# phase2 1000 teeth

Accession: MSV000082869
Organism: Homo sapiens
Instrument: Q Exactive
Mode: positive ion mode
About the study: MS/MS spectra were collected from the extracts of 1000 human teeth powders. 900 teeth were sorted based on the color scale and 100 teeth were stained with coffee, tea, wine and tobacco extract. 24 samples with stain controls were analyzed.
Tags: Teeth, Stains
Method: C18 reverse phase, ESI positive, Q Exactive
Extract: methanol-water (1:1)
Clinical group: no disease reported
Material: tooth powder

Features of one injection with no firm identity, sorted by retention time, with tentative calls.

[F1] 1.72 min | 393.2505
strong (>30%): 129.1022 [C6H13N2O+]
medium (5-30%): 393.2558 276.1704 [C15H22N3O2+] 246.1810 [C11H24N3O3+] 120.0807 [C8H10N+] 86.0965 [C5H12N+] 86.0602 [C4H8NO+] 84.0809 [C5H10N+]
weak (<5%): 294.1810 [C15H24N3O3+ loss of C5H9NO] 231.1493 [C14H19N2O+] 229.1549 147.1124 127.0865 115.0865
ID: Likely Phe-Lys-Val, CC(C)C(NC(=O)C(CCCCN)NC(=O)C(N)Cc1ccccc1)C(=O)O or a close isomer (C20H32N4O4, [M+H]+). Confidence 0.72.
Possible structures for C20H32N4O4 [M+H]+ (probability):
- Phe-Lys-Val, CC(C)C(NC(=O)C(CCCCN)NC(=O)C(N)Cc1ccccc1)C(=O)O, p=0.72
- other, p=0.28

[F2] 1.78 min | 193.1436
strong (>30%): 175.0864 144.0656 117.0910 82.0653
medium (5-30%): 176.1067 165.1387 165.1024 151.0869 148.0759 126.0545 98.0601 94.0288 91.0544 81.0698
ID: Composition C9H21O4+; not identified further. A better scan would help confirm this.

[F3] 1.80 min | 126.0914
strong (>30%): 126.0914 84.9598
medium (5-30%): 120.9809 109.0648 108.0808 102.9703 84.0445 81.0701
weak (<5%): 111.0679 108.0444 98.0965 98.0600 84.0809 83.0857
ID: Likely formula C7H11NO ([M+H]+, ion C7H12NO+).

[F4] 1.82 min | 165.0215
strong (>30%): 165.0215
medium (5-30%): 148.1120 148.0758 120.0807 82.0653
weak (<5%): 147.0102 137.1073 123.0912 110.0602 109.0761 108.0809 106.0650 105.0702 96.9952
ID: Losses from the precursor: H2O to 147.0102. No confident formula. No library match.

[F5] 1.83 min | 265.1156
strong (>30%): 265.1157 [precursor]
medium (5-30%): 152.0319 [C5H7NNaO3+] 135.0553 [C7H7N2O+] 123.1169 [C9H15+] 102.0914 [C5H12NO+]
weak (<5%): 215.1521 159.0653 [C7H11O4+] 146.1174 [C7H16NO2+] 120.0807 [C8H10N+] 113.0596 [C6H9O2+] 107.0604 [C6H7N2+] 86.0965 [C5H12N+] 84.0808 [C5H10N+] 81.0700 [C6H9+]
ID: Likely formula C11H18N2O4 ([M+Na]+, ion C11H18N2NaO4+). Confidence 0.74.
Possible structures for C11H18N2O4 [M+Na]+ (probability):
- Pyroglutamylleucine, CC(C)CC(NC(=O)C1CCC(=O)N1)C(=O)O, p=0.10
- CC(C)CC1NC(=O)C(CCC(=O)O)NC1=O, p=0.07
- PyroglutamylIsoleucine, CCC(C)C(NC(=O)C1CCC(=O)N1)C(=O)O, p=0.05
- other, p=0.78

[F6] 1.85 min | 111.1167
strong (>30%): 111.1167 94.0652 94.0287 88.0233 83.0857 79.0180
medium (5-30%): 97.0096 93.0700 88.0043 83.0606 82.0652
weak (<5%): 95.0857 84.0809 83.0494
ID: Composition C8H15+; not identified further. A better scan would help confirm this.

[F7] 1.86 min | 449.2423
strong (>30%): 166.0533 [C5H12NO3S+] 120.0808 [C8H10N+] 86.0965 [C5H12N+] 86.0602 [C4H8NO+]
medium (5-30%): 336.1167 279.1366 [C11H23N2O4S+] 207.1128 [C11H15N2O2+] 189.0872 [C7H13N2O4+] 171.0766 [C7H11N2O3+] 155.0816 [C7H11N2O2+] 143.1178 [C7H15N2O+] 127.0866 [C6H11N2O+] 116.0705 [C5H10NO2+] 115.0868 [C5H11N2O+]
ID: Likely formula C19H36N4O6S ([M+H]+, ion C19H37N4O6S+). Confidence 0.78.
Possible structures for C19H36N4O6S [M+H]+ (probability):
- CC(C)CC(N)C(=O)NCC(=O)NC(CC(C)C)C(=O)NC(CCS(C)=O)C(=O)O (in silico), p=0.08
- CCC(C)C(N)C(=O)NCC(=O)NC(CC(C)C)C(=O)NC(CCS(C)=O)C(=O)O (in silico), p=0.03
- other, p=0.89

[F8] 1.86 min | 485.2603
strong (>30%): 243.1337 [C11H19N2O4+] 197.1283 [C10H17N2O2+] 132.1018 [C6H14NO2+] 86.0964 [C5H12N+]
medium (5-30%): 225.1233 [C11H17N2O3+] 141.0657 [C6H9N2O2+] 129.0657 [C5H9N2O2+] 84.0444 [C4H6NO+]
ID: Ion formula probably C22H37N4O8+. Class: Carboxylic acids and derivatives. Confidence 0.90.

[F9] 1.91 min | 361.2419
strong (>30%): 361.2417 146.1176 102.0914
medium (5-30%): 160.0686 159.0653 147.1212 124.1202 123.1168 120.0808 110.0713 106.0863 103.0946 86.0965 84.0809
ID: Likely formula C18H33NO6 ([M+H]+, ion C18H34NO6+). What was isolated is the M+1 isotope of that ion. Confidence 0.79.

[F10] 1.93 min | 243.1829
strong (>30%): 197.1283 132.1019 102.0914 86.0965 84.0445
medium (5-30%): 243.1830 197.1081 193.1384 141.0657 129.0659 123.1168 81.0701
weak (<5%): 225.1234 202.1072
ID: Fragments with one fitting formula: 141.0657 C6H9N2O2+, 132.1019 C6H14NO2+, 129.0659 C5H9N2O2+, 123.1168 C9H15+, 102.0914 C5H12NO+, 86.0965 C5H12N+, 84.0445 C4H6NO+, 81.0701 C6H9+. Commonly read as 86.0965 (leucine or isoleucine immonium), 84.0445 (glutamate or glutamine fragment), though other structures fit. No confident formula. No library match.

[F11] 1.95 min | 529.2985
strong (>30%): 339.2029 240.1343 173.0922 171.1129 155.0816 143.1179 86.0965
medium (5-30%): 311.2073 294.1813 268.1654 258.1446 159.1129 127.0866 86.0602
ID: Fragments with one fitting formula: 159.1129 C7H15N2O2+, 155.0816 C7H11N2O2+, 143.1179 C7H15N2O+, 86.0965 C5H12N+, 86.0602 C4H8NO+. Commonly read as 86.0965 (leucine or isoleucine immonium), though other structures fit. No confident formula. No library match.

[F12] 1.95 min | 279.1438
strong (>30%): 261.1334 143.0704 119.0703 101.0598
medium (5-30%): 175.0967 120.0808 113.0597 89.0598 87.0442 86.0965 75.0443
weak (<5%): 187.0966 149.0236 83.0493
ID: Losses from the precursor: H2O to 261.1334. Candidate ion formulas, none certain: C12H23O7+ (90% of fragment height); C13H19N4O3+ (91% of fragment height). The first would be C12H22O7 as [M+H]+. If C12H23O7+: main product ions: 261.1334 C12H21O6+, 187.0966 C9H15O4+, 175.0967 C8H15O4+, 143.0704 C7H11O3+, 119.0703 C5H11O3+, 113.0597 C6H9O2+, 101.0598 C5H9O2+, 89.0598 C4H9O2+, 87.0442 C4H7O2+, 75.0443 C3H7O2+. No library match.

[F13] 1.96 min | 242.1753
strong (>30%): 202.1073 193.1385 171.1254 123.1168 [C9H15+] 102.0914 [C5H12NO+] 81.0701 [C6H9+]
medium (5-30%): 145.0496 143.1179 140.1433 [C9H18N+] 110.9393 95.0856 [C7H11+] 86.0965 [C5H12N+] 85.0649 [C5H9O+] 84.0809 [C5H10N+]
ID: Ion formula probably C13H24NO3+. This spectrum alone may not be enough to confirm it. Confidence 0.59.

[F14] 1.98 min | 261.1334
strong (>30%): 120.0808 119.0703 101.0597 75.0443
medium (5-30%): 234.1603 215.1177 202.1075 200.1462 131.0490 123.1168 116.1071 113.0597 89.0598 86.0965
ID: Fragments with one fitting formula: 123.1168 C9H15+, 120.0808 C8H10N+, 119.0703 C5H11O3+, 116.1071 C6H14NO+, 101.0597 C5H9O2+, 89.0598 C4H9O2+, 86.0965 C5H12N+, 75.0443 C3H7O2+. Commonly read as 120.0808 (phenylalanine immonium), 89.0598 (polyethylene glycol unit), 86.0965 (leucine or isoleucine immonium), though other structures fit. No confident formula. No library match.

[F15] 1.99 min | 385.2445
strong (>30%): 102.0914 [C5H12NO+]
medium (5-30%): 284.1856 [C15H26NO4+] 215.1392 [C10H19N2O3+] 202.1075 [C9H16NO4+] 169.1335 [C9H17N2O+] 155.0815 [C7H11N2O2+] 128.1069 [C7H14NO+] 123.1168 [C9H15+] 116.0706 [C5H10NO2+] 110.0713 [C5H8N3+] 103.0947 86.0965 [C5H12N+] 84.0809 [C5H10N+] 81.0701 [C6H9+]
ID: Ion formula probably C18H33N4O5+. A better scan would help confirm this. Confidence 0.67.
